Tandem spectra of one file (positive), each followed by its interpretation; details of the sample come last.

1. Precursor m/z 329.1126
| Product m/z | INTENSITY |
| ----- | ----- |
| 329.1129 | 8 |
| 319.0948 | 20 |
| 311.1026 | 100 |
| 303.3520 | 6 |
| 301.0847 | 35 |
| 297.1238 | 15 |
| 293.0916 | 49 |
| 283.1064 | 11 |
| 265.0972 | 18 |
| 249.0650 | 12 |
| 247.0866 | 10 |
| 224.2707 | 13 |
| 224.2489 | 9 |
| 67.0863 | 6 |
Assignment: Mass differences fit H2O to 311.1026, 2 H2O to 293.0916, CH2O2 + H2O to 265.0972. RT = 132 s

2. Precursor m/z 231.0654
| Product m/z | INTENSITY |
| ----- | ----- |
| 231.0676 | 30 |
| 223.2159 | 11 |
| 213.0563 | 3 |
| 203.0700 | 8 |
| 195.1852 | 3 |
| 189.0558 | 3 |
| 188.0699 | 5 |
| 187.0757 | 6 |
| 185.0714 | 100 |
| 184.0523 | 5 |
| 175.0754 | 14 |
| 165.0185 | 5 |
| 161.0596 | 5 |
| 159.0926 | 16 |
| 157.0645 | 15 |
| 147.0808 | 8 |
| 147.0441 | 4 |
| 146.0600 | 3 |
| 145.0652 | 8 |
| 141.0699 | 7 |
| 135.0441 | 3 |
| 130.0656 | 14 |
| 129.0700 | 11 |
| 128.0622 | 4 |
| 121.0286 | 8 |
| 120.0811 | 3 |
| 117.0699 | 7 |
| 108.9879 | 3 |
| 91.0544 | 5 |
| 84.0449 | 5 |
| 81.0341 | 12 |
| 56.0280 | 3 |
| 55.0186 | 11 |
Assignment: Tentative composition C13H11O4+. Much of the strong signal is not assigned to this ion. RT = 174 s

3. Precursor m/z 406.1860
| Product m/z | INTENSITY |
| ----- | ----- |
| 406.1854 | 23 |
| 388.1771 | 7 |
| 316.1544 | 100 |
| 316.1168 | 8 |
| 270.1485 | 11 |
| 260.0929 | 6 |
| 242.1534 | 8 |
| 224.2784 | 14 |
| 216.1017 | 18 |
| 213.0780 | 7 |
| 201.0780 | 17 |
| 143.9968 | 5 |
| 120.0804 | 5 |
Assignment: Ion C21H28NO7+, likely [M+H]+ of C21H27NO7; structure open. RT = 216 s.
Peak assignments: m/z 120.0804 C8H10N+ | m/z 201.0780 C12H11NO2+• | m/z 216.1017 C13H14NO2+ | m/z 260.0929 C14H14NO4+ | m/z 270.1485 C17H20NO2+ | m/z 316.1544 C18H22NO4+ loss of C3H6O3 | m/z 388.1771 C21H26NO6+ loss of H2O | m/z 406.1854 precursor

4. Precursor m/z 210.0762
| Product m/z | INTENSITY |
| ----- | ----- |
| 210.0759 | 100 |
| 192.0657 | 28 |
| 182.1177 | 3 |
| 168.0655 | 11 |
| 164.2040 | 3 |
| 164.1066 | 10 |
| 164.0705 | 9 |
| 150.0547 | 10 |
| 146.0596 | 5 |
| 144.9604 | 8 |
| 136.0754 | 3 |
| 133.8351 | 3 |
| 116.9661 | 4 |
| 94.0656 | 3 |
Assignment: Ion C10H12NO4+, likely [M+H]+ of C10H11NO4; structure open. RT = 168 s.
Peak assignments: m/z 94.0656 C6H8N+ | m/z 136.0754 C8H10NO+ loss of C2H2O3 | m/z 146.0596 C9H8NO+ loss of CH2O2 + H2O | m/z 150.0547 C8H8NO2+ loss of C2H4O2 | m/z 164.0705 C9H10NO2+ loss of CH2O2 | m/z 168.0655 C8H10NO3+ loss of C2H2O | m/z 192.0657 C10H10NO3+ loss of H2O | m/z 210.0759 precursor

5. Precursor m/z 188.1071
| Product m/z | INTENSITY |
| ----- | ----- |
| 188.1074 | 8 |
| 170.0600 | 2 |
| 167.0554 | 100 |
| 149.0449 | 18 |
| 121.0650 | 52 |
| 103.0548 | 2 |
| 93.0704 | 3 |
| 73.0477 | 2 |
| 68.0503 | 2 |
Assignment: The ion is C12H14NO+. Much of the strong signal is not assigned to this ion. RT = 173 s

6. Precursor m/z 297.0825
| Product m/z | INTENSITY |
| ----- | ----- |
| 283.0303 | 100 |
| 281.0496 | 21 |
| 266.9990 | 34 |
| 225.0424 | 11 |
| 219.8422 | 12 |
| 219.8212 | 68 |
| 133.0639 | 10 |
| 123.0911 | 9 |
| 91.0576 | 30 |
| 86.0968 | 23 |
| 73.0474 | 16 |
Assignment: Likely iron adduct ion: FeC10H25O4S+. RT = 170 s

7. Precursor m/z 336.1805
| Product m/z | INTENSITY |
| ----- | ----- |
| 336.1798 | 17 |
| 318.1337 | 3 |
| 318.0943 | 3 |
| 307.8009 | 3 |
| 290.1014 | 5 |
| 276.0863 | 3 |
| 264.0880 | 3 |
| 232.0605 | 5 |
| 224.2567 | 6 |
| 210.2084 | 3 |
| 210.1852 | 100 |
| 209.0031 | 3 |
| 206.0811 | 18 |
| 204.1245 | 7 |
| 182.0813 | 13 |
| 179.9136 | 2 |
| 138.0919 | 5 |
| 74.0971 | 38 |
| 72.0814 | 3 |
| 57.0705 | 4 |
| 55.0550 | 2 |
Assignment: Formula candidates: C18H26NO5+, score 0.62. Assuming C18H26NO5+: peaks explained: 206.0811 C11H12NO3+, 204.1245 C9H18NO4+, 182.0813 C9H12NO3+, 138.0919 C8H12NO+, 74.0971 C4H12N+. RT = 178 s

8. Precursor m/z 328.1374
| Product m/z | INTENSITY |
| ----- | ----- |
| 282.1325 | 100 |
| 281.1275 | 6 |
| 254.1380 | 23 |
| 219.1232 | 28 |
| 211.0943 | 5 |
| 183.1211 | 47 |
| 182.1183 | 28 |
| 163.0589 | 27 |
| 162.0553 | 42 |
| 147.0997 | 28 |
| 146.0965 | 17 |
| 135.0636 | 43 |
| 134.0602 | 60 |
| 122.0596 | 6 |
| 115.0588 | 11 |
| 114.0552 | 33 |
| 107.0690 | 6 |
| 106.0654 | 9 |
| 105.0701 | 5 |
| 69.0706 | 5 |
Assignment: Tentative composition C18H19N2O4+. The selected precursor is its M+1 isotope peak. RT = 241 s

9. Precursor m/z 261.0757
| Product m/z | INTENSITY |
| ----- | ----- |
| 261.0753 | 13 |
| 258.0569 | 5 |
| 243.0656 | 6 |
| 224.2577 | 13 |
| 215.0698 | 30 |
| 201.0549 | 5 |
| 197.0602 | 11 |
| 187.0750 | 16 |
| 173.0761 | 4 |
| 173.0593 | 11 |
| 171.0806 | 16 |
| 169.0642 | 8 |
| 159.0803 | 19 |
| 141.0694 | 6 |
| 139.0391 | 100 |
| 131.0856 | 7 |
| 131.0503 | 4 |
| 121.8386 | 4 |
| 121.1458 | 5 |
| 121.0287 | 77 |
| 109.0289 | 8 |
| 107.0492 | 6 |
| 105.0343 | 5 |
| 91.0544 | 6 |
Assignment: Ion C14H13O5+, likely [M+H]+ of C14H12O5; structure open. RT = 143 s.
Peak assignments: m/z 91.0544 C7H7+ | m/z 105.0343 C7H5O+ | m/z 107.0492 C7H7O+ | m/z 109.0289 C6H5O2+ | m/z 121.0287 C7H5O2+ | m/z 131.0503 C9H7O+ | m/z 131.0856 C10H11+ | m/z 139.0391 C7H7O3+ | m/z 141.0694 C11H9+ | m/z 159.0803 C11H11O+ | m/z 169.0642 C12H9O+ loss of C2H4O4 | m/z 171.0806 C12H11O+ loss of C2H2O4 | m/z 173.0593 C11H9O2+ loss of C3H4O3 | m/z 187.0750 C12H11O2+ loss of C2H2O3 | m/z 197.0602 C13H9O2+ loss of CH2O2 + H2O | m/z 201.0549 C12H9O3+ loss of C2H4O2 | m/z 215.0698 C13H11O3+ loss of CH2O2 | m/z 243.0656 C14H11O4+ loss of H2O | m/z 261.0753 precursor

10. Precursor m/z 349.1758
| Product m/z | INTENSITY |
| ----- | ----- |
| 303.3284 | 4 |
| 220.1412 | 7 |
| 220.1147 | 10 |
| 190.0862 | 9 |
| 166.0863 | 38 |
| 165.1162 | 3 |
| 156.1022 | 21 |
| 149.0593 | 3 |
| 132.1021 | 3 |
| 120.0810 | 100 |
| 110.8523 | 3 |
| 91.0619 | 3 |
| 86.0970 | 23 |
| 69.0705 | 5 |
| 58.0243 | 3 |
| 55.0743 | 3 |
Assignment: Ion C18H25N2O5+, likely [M+H]+ of C18H24N2O5; structure open. RT = 209 s.
Peak assignments: m/z 69.0705 C5H9+ | m/z 86.0970 C5H12N+ | m/z 120.0810 C8H10N+ | m/z 156.1022 C8H14NO2+ | m/z 166.0863 C9H12NO2+ | m/z 190.0862 C11H12NO2+

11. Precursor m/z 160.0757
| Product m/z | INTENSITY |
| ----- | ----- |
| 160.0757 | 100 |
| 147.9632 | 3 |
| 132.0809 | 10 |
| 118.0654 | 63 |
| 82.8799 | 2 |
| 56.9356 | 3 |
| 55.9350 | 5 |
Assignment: Ion C10H10NO+, likely [M+H]+ of C10H9NO; structure open. Likely class: Indoles and derivatives. RT = 163 s.
Peak assignments: m/z 118.0654 C8H8N+ loss of C2H2O | m/z 132.0809 C9H10N+ loss of CO | m/z 160.0757 precursor
Possible structures for C10H9NO [M+H]+ (probability): Indole-3-acetaldehyde, O=CCc1c[nH]c2ccccc12 0.14 | other 0.86

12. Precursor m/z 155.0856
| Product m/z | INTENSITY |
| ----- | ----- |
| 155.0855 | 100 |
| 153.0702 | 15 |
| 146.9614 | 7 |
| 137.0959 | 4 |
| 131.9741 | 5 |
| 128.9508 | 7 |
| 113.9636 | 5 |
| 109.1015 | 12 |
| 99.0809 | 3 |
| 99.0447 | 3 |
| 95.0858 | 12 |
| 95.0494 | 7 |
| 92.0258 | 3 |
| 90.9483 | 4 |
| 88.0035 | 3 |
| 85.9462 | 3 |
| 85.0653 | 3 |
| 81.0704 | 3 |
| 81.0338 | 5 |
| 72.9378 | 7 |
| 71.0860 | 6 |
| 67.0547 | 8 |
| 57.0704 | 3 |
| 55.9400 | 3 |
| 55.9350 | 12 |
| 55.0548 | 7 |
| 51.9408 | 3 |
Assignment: The ion is C12H11+. Possibly formed in the source. RT = 213 s

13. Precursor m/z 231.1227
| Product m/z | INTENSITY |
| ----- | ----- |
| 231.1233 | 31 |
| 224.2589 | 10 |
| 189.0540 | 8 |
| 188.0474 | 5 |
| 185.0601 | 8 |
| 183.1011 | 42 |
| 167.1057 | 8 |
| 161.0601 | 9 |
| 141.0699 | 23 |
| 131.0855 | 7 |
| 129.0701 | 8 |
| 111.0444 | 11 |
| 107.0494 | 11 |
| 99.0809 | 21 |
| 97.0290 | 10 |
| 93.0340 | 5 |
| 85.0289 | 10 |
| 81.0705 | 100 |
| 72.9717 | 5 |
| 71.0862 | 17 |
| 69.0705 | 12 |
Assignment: Mass differences fit C5H8O4 to 99.0809, C6H10O5 to 69.0705. Low-mass fragments fit 111.0444 C6H7O2+, 99.0809 C6H11O+, 97.0290 C5H5O2+, 85.0289 C4H5O2+, 81.0705 C6H9+. RT = 154 s

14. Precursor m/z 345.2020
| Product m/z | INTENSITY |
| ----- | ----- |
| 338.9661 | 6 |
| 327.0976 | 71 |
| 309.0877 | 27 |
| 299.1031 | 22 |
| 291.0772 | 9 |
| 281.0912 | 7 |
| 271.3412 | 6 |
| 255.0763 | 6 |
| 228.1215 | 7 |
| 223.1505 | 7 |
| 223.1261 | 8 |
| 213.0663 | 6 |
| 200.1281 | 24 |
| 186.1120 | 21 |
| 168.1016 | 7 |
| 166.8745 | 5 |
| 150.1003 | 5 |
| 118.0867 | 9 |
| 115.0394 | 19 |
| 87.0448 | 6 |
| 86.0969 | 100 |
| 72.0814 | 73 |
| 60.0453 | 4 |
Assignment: Ion C16H29N2O6+, likely [M+H]+ of C16H28N2O6; structure open. Another ion of the same compound would help confirm this. RT = 161 s.
Peak assignments: m/z 60.0453 C2H6NO+ | m/z 72.0814 C4H10N+ | m/z 86.0969 C5H12N+ | m/z 87.0448 C4H7O2+ | m/z 115.0394 C5H7O3+ | m/z 118.0867 C5H12NO2+ | m/z 168.1016 C9H14NO2+ | m/z 186.1120 C9H16NO3+ | m/z 200.1281 C10H18NO3+

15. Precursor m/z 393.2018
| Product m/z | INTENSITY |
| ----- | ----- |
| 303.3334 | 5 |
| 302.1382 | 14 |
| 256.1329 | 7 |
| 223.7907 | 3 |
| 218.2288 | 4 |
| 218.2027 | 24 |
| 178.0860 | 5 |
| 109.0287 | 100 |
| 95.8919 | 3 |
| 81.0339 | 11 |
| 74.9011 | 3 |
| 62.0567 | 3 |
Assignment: Tentative composition C20H29N2O6+. RT = 253 s.
Peak assignments: m/z 81.0339 C5H5O+ | m/z 109.0287 C6H5O2+ | m/z 178.0860 C10H12NO2+ | m/z 218.2027 C16H26+• | m/z 256.1329 C16H18NO2+

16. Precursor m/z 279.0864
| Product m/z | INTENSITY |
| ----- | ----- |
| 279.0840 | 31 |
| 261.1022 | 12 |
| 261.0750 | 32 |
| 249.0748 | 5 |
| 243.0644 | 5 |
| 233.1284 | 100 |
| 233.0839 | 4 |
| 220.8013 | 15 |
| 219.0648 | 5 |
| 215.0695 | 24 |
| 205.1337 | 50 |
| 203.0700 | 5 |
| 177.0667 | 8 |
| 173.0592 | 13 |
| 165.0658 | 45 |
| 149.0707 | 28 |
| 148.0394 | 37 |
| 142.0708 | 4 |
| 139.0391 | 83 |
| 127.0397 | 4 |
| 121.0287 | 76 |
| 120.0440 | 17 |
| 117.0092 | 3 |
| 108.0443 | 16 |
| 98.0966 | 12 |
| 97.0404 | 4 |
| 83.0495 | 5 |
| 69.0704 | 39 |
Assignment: Tentative composition C14H15O6+. Another ion of the same compound would help confirm this. Much of the strong signal is not assigned to this ion. RT = 143 s

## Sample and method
The study covers: Botrytis cinerea, Bacillus subtilis
Mass spectrometer: Q Exactive HF
Method: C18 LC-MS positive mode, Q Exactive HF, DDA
Study: Botrytis-Bacillus - Interaction
